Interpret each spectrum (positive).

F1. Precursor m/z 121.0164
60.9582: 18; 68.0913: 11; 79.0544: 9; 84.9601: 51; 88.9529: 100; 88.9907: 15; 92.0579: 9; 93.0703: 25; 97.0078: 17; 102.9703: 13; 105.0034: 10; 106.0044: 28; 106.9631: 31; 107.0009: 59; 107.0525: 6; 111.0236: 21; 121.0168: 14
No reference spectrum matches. Formula: undetermined. Precursor loses CH4O to 88.9907. Elutes at 18.0 min.

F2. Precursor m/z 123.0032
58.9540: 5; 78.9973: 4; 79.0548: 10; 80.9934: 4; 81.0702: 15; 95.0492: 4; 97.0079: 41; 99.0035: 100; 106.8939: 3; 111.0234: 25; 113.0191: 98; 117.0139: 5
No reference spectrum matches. Formula: undetermined. Elutes at 18.0 min.

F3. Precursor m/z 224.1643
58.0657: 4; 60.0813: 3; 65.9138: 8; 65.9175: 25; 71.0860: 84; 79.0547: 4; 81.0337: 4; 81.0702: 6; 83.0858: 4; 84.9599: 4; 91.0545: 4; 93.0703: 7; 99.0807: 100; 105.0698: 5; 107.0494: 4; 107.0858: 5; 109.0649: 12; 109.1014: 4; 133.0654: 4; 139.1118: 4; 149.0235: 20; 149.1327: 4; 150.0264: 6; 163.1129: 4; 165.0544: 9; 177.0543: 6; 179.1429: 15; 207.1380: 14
C13H22NO2+; most likely C13H18O2 as [M+NH4]+. No structure assigned. Elutes at 18.0 min.
Fragment ions: m/z 71.0860 C5H11+; m/z 81.0702 C6H9+; m/z 91.0545 C7H7+; m/z 93.0703 C7H9+; m/z 99.0807 C6H11O+; m/z 105.0698 C8H9+; m/z 107.0858 C8H11+; m/z 109.0649 C7H9O+; m/z 179.1429 C12H19O+ (loss of CH3NO); m/z 207.1380 C13H19O2+ (loss of NH3)

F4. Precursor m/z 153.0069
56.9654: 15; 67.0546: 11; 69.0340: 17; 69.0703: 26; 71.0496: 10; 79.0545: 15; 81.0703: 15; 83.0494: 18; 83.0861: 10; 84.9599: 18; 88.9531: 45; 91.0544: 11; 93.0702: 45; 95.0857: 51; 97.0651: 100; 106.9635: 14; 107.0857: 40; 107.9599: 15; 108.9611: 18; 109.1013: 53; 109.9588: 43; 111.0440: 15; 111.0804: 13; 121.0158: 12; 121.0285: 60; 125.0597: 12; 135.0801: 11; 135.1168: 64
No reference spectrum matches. Formula: undetermined. Elutes at 18.0 min.

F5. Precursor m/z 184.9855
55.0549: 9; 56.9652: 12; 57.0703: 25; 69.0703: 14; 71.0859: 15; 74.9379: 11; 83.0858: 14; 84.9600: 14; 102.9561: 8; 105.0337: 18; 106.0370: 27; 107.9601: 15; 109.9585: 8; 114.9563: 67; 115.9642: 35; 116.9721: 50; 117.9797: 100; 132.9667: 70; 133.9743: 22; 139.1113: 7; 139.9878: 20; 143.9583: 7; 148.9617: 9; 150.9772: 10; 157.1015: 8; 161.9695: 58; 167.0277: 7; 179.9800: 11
Reads as inorganic or metal-containing ion. Elutes at 18.1 min.

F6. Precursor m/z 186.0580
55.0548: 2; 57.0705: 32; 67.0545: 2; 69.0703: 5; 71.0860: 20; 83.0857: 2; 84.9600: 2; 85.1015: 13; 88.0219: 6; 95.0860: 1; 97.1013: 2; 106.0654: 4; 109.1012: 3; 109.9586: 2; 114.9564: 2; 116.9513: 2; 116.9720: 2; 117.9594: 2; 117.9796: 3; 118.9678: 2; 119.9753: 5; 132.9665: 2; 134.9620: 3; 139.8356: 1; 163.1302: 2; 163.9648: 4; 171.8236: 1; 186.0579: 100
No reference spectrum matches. Formula: undetermined. Fragments with one fitting formula: 106.0654 C7H8N+, 83.0857 C6H11+, 71.0860 C5H11+, 69.0703 C5H9+, 67.0545 C5H7+, 57.0705 C4H9+, 55.0548 C4H7+. Elutes at 18.1 min.

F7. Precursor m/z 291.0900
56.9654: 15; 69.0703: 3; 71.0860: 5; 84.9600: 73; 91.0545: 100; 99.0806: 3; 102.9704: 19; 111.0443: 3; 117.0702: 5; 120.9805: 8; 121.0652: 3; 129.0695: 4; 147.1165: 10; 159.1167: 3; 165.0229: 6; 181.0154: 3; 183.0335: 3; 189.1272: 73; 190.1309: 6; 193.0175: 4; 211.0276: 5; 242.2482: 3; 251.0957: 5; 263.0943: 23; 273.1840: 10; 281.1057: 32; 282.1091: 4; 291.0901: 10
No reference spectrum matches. Formula: undetermined. Fragments with one fitting formula: 147.1165 C11H15+, 91.0545 C7H7+, 71.0860 C5H11+. Elutes at 18.1 min.

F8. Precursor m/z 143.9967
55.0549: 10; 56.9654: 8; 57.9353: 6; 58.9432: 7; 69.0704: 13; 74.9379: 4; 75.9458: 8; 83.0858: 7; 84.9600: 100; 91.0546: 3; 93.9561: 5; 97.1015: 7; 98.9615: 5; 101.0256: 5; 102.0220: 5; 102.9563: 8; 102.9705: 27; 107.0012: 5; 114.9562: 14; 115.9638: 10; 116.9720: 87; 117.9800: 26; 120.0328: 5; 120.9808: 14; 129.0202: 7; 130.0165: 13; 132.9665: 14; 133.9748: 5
Reads as inorganic or metal-containing ion. Elutes at 18.1 min.

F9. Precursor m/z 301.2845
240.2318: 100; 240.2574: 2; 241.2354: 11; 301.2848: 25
[M+H]+ of C17H36N2O2; probably lauramidopropyl dimethylamine oxide, CCCCCCCCCCCC(=O)NCCC[N+](C)(C)[O-] or a near isomer. Likely class: Fatty Acyls. Elutes at 18.1 min.
Fragment ions: m/z 240.2318 C15H30NO+ (loss of C2H7NO); m/z 301.2848 precursor
Candidates for C17H36N2O2 [M+H]+, with the chance of each: lauramidopropyl dimethylamine oxide, CCCCCCCCCCCC(=O)NCCC[N+](C)(C)[O-]: 76%; other: 24%

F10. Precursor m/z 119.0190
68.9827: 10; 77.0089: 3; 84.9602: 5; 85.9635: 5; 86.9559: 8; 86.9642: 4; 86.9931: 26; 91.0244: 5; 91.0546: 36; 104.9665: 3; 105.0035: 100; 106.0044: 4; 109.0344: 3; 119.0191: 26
Reads as magnesium adduct ion (MgC2H7O4+). Elutes at 18.1 min.

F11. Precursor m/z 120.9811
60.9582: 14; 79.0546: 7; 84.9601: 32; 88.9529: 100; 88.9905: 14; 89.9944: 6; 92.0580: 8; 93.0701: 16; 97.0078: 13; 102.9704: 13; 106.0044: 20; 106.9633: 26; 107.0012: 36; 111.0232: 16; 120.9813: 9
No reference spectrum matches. Formula: undetermined. Precursor loses H2O to 102.9704, 2 H2O to 84.9601. Elutes at 18.1 min.

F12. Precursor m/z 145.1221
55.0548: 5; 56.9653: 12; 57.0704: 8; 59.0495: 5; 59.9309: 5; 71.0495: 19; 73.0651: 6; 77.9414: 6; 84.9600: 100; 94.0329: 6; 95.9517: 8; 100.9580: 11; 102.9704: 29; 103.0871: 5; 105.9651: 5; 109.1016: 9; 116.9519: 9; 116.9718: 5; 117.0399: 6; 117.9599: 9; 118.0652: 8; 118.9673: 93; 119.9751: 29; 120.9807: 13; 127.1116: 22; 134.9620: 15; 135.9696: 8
C8H17O2+; most likely C8H16O2 as [M+H]+. No structure assigned. Much of the strong signal is not assigned to this ion. Elutes at 18.1 min.

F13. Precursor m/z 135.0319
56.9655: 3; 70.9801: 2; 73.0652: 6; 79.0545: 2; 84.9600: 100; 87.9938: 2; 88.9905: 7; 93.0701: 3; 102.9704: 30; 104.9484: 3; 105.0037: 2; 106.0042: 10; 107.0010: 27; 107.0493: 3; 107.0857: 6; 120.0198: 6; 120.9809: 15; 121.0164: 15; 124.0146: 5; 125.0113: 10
Reads as magnesium adduct ion (MgC3H11O2S+). Elutes at 18.1 min.

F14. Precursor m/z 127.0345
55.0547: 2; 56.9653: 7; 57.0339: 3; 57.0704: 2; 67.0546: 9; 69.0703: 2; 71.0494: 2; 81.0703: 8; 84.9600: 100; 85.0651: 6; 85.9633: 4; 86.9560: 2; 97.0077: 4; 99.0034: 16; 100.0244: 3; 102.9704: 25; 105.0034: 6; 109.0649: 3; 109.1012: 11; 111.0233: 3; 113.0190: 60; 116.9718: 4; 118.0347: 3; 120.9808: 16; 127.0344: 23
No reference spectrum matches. Formula: undetermined. Precursor loses C2H4 to 99.0034. Fragments with one fitting formula: 67.0546 C5H7+. Elutes at 18.1 min.

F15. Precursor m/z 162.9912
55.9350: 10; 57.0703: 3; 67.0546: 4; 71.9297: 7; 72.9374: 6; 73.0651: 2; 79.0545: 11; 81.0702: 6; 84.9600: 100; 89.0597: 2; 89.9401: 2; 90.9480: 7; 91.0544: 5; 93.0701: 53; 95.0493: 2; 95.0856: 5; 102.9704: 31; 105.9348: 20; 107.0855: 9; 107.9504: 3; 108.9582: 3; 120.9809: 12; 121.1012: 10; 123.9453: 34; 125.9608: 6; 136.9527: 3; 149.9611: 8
Reads as inorganic or metal-containing ion. This scan alone may not settle the call. Elutes at 18.2 min.

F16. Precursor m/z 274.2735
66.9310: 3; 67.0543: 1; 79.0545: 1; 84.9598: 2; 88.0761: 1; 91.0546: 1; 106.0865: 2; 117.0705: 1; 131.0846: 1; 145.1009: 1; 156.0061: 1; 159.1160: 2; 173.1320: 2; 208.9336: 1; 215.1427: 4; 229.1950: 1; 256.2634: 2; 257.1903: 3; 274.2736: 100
Best ion formula, uncertain: C16H36NO2+. This scan alone may not settle the call. Elutes at 18.2 min.

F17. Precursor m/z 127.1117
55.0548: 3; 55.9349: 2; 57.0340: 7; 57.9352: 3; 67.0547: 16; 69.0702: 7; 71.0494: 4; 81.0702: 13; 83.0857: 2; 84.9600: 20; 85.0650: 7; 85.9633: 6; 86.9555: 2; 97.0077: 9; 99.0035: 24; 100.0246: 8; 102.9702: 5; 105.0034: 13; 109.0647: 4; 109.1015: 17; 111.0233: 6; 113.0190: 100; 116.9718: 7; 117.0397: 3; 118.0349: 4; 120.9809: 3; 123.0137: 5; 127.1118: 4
C8H15O+; most likely C8H14O as [M+H]+. No structure assigned. Much of the strong signal is not assigned to this ion. Elutes at 18.2 min.

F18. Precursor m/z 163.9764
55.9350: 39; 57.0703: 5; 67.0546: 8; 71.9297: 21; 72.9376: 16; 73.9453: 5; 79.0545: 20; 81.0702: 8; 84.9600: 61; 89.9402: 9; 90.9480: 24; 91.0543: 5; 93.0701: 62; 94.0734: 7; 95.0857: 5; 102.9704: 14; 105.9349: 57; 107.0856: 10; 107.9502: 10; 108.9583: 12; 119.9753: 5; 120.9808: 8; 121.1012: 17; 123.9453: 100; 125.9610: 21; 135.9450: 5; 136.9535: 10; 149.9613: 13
Reads as inorganic or metal-containing ion. This scan alone may not settle the call. Elutes at 18.2 min.

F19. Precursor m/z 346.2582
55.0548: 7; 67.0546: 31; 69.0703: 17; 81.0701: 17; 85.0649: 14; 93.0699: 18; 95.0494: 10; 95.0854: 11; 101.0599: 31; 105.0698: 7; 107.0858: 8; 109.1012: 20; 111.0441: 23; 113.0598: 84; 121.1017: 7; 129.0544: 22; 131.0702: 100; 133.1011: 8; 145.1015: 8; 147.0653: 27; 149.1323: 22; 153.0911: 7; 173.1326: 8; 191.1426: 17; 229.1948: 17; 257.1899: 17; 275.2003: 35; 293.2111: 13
A weak lead: FA 18:2;O3, C18H32O5, [M+NH4]+. Elutes at 18.2 min.
Fragment ions: m/z 55.0548 C4H7+; m/z 67.0546 C5H7+; m/z 69.0703 C5H9+; m/z 81.0701 C6H9+; m/z 85.0649 C5H9O+; m/z 93.0699 C7H9+; m/z 95.0494 C6H7O+; m/z 95.0854 C7H11+; m/z 101.0599 C5H9O2+; m/z 105.0698 C8H9+; m/z 107.0858 C8H11+; m/z 109.1012 C8H13+; m/z 111.0441 C6H7O2+; m/z 113.0598 C6H9O2+; m/z 121.1017 C9H13+; m/z 129.0544 C6H9O3+; m/z 131.0702 C6H11O3+; m/z 133.1011 C10H13+; m/z 145.1015 C11H13+; m/z 147.0653 C6H11O4+; m/z 149.1323 C11H17+; m/z 153.0911 C9H13O2+; m/z 173.1326 C13H17+; m/z 229.1948 C17H25+; m/z 257.1899 C18H25O+ (loss of H11NO4); m/z 275.2003 C18H27O2+ (loss of H9NO3); m/z 293.2111 C18H29O3+ (loss of 2 H2O + NH3)

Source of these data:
Species: Pavona decussata
Mass spectrometer: ThermoTM Q-ExactiveTM mass spectrometer
Preparation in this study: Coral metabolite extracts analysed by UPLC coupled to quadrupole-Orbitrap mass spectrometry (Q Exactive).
Sample metadata: material: coral
Data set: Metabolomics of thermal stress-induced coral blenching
